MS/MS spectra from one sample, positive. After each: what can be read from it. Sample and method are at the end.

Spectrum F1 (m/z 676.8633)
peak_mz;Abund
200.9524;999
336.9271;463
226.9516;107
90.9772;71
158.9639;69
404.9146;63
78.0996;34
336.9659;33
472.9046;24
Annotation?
Reads as inorganic or metal-containing ion. RT 9.7 min.

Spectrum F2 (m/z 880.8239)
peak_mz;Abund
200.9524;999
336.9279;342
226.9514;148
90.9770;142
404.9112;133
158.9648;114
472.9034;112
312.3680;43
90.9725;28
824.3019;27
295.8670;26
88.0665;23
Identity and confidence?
Probably not a sample metabolite as such: salt cluster ion, C11H13N2O26Na11K+. RT 9.7 min.

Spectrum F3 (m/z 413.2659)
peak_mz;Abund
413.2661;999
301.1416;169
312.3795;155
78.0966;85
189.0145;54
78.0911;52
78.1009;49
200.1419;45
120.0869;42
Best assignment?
[M+Na]+ of C24H38O4; a weak lead is Dioctyl Phthalate, CCCCCCCCOC(=O)c1ccccc1C(=O)OCCCCCCCC or something close to it. RT 9.4 min.

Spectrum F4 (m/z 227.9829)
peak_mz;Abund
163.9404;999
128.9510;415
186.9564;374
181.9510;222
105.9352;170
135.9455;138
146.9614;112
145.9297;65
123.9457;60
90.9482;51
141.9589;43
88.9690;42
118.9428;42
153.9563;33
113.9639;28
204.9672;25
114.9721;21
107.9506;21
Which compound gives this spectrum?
Reads as inorganic or metal-containing ion. RT 4.6 min.

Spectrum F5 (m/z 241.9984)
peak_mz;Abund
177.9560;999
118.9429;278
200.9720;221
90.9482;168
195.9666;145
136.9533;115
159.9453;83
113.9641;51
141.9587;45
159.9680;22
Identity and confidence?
Reads as inorganic or metal-containing ion. RT 11.0 min.

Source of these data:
Instrument: Q Exactive
Run type: standard
Material: siderophore standard mix (apo form)
Method: chelomics
Project: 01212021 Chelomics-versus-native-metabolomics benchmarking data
Keywords: siderophore, benchmarking, metal-binding, domoic acid
Repository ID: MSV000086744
